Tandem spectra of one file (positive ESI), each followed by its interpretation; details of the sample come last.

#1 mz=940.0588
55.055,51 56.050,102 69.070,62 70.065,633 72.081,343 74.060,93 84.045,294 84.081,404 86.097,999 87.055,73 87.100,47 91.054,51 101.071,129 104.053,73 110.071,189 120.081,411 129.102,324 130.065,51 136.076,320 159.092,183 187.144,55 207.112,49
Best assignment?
Formula: undetermined. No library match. tR 281 s.

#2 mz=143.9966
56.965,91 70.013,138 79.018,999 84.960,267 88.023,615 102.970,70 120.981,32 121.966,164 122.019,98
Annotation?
Likely inorganic or metal-containing ion. A better scan would help confirm this. Confidence 0.74. tR 282 s.

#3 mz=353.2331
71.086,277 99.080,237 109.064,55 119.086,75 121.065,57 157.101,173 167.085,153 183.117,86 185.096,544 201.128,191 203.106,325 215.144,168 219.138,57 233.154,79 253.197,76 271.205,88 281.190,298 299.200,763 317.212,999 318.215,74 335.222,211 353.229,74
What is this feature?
Tentatively 13,14-dihydro-15-keto Prostaglandin E2, CCCCCC(=O)CCC1C(O)CC(=O)C1CC=CCCCC(=O)O (C20H32O5, [M+H]+). Confidence 0.63. tR 288 s.
Peak formulas, by exact mass: 71.086 C5H11+; 99.080 C6H11O+; 109.064 C7H9O+; 119.086 C9H11+; 121.065 C8H9O+; 157.101 C12H13+; 167.085 C13H11+; 183.117 C14H15+; 185.096 C13H13O+; 219.138 C14H19O2+; 233.154 C15H21O2+; 281.190 C20H25O+ loss of H8O4; 299.200 C20H27O2+ loss of 3 H2O; 317.212 C20H29O3+ loss of 2 H2O; 335.222 C20H31O4+ loss of H2O; 353.229 C20H33O5+ precursor

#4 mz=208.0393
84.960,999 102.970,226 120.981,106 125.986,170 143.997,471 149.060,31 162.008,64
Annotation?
Likely calcium adduct ion: CaC7H10N3O2+. Confidence 0.80. tR 288 s.

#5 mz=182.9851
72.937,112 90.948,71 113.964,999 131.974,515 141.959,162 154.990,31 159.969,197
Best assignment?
Likely inorganic or metal-containing ion. Confidence 0.80. tR 289 s.

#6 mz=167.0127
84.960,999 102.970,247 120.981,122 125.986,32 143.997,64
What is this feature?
Likely inorganic or metal-containing ion. Confidence 0.80. tR 290 s.

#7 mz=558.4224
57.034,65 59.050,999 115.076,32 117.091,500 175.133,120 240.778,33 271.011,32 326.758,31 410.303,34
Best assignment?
Likely PPG (9), CC(O)COC(C)COC(C)COC(C)COC(C)COC(C)COC(C)COC(C)COC(C)CO (C27H56O10, [M+NH4]+). Likely class: Organooxygen compounds. Confidence 0.77. tR 296 s.
Candidates for C27H56O10 [M+NH4]+, with the chance of each: PPG (9), CC(O)COC(C)COC(C)COC(C)COC(C)COC(C)COC(C)COC(C)COC(C)CO, p=77%; other, p=23%
Peak formulas, by exact mass: 57.034 C3H5O+; 59.050 C3H7O+; 117.091 C6H13O2+; 175.133 C9H19O3+

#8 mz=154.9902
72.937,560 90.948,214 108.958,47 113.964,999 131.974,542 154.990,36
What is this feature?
Likely inorganic or metal-containing ion. Confidence 0.80. tR 297 s.

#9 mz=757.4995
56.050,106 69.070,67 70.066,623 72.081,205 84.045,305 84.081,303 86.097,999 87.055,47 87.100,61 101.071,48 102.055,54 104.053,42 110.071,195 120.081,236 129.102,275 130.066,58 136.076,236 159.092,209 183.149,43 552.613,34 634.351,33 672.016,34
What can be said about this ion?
Ranked ion formulas (unconfirmed): C43H69N2O9+ (83% of fragment height). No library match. tR 297 s.

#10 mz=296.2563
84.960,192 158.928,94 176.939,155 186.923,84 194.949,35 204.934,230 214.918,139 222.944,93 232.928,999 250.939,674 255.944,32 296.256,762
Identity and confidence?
Likely inorganic or metal-containing ion. Confidence 0.80. tR 300 s.

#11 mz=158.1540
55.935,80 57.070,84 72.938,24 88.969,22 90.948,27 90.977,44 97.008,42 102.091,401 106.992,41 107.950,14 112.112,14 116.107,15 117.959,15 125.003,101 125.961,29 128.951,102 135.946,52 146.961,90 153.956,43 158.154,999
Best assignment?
Ion C9H20NO+, likely [M+H]+ of C9H19NO; structure open. tR 301 s.

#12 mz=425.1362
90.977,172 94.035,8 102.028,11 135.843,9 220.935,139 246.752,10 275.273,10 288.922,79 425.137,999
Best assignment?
The ion is C22H26KO6+. This ion alone may not settle the call. tR 302 s.

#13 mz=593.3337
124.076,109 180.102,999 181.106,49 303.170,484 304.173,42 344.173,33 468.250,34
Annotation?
Likely Urobilinogen, CCC1=C(C)C(Cc2[nH]c(Cc3[nH]c(CC4NC(=O)C(C)=C4CC)c(C)c3CCC(=O)O)c(CCC(=O)O)c2C)NC1=O (C33H44N4O6, [M+H]+). Likely class: Tetrapyrroles and derivatives. Confidence 0.70. tR 302 s.
Candidates for C33H44N4O6 [M+H]+, with the chance of each: Urobilinogen, CCC1=C(C)C(Cc2[nH]c(Cc3[nH]c(CC4NC(=O)C(C)=C4CC)c(C)c3CCC(=O)O)c(CCC(=O)O)c2C)NC1=O, p=70%; CCC1=C(C)C(Cc2[nH]c(Cc3[nH]c(CC4NC(=O)C(CC)=C4C)c(C)c3CCC(=O)O)c(CCC(=O)O)c2C)NC1=O, p=6%; other, p=24%
Peak formulas, by exact mass: 124.076 C7H10NO+; 180.102 C10H14NO2+; 303.170 C17H23N2O3+

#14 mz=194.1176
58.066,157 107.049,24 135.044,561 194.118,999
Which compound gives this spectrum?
Tentatively (4-carboxyphenyl)methyl-trimethylazanium, C[N+](C)(C)Cc1ccc(C(=O)O)cc1 (C11H16NO2, [M]+). Confidence 0.58. tR 302 s.
Candidates for C11H16NO2 [M]+, with the chance of each: (4-carboxyphenyl)methyl-trimethylazanium, C[N+](C)(C)Cc1ccc(C(=O)O)cc1, p=58%; (3-carboxyphenyl)methyl-trimethylazanium, C[N+](C)(C)Cc1cccc(C(=O)O)c1, p=6%; other, p=36%
Peak formulas, by exact mass: 58.066 C3H8N+; 107.049 C7H7O+ loss of C4H9NO; 135.044 C8H7O2+ loss of C3H9N; 194.118 C11H16NO2+ precursor

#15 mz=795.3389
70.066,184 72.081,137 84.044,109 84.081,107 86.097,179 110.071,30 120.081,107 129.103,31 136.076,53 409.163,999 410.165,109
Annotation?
Formula: undetermined. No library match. tR 303 s.

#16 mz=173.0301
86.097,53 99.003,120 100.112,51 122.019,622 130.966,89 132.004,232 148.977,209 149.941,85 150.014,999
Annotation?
Formula: undetermined. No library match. tR 305 s.

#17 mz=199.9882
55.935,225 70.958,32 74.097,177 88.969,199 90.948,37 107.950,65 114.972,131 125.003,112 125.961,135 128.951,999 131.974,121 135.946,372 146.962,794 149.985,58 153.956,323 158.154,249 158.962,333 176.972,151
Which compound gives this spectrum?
Likely inorganic or metal-containing ion. Confidence 0.80. tR 308 s.

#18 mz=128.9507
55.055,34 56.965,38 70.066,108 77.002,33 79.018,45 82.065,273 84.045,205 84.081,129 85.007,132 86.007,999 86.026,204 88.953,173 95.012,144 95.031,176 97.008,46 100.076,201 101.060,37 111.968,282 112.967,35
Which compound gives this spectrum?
Formula: undetermined. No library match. tR 308 s.

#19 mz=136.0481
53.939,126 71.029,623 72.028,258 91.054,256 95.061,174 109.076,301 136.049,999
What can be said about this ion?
The ion is C4H7N3NaO+. This ion alone may not settle the call. tR 308 s.

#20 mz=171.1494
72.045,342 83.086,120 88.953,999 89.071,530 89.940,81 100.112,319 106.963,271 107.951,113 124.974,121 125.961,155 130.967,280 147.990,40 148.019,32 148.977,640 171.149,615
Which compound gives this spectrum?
Ion C9H19N2O+, likely [M+H]+ of C9H18N2O; structure open. Some main peaks are unassigned, so the spectrum may be mixed. tR 309 s.

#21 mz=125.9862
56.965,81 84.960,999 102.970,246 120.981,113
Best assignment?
Likely calcium adduct ion: CaC3H4NO2+. Confidence 0.65. tR 311 s.

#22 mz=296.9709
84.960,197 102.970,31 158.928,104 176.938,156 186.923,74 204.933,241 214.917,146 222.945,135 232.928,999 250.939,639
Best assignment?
Likely inorganic or metal-containing ion. Confidence 0.80. tR 312 s.
